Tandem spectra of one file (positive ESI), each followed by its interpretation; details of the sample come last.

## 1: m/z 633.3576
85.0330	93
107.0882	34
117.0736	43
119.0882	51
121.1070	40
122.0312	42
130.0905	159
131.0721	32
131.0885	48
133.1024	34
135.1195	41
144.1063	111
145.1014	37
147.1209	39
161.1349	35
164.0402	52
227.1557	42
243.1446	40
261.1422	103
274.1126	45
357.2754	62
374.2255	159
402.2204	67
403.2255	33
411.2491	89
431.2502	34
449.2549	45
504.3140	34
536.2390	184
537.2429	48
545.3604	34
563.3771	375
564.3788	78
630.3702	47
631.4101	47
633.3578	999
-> No formula scored well. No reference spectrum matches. Retention 365 s.

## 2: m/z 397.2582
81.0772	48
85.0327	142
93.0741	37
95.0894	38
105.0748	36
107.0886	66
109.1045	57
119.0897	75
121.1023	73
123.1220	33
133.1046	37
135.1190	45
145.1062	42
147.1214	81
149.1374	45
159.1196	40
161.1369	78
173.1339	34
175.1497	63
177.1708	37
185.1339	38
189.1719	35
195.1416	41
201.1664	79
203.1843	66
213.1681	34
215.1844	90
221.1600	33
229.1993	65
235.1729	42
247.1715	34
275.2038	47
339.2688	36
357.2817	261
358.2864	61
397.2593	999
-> No formula scored well. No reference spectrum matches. Retention 372 s.

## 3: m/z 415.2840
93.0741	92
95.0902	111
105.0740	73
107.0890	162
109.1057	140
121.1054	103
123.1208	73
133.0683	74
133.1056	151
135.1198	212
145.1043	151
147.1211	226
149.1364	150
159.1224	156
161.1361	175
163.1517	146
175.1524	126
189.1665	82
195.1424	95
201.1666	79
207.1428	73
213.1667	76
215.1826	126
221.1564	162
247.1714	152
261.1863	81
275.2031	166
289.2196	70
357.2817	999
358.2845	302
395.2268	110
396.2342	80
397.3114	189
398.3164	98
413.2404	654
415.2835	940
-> Ion formula C24H40NaO4+; adduct and structure open. This scan alone may not settle the call. Retention 373 s.

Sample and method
Sample origin: Mus musculus
Mass spectrometer: impact
Study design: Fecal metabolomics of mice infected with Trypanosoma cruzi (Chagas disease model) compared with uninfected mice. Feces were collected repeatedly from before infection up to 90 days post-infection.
Treatment: Trypanosoma cruzi infection (CL+Luc)
Latitude and longitude as deposited: 32.84 N, 117.26 W
Health: Chagas disease (infected)
Extract: 50% methanol
Method: LC-MS C18 positive ESI, maXis Impact
Infection phase: post
Material: feces
Time: day 28 post-infection
MassIVE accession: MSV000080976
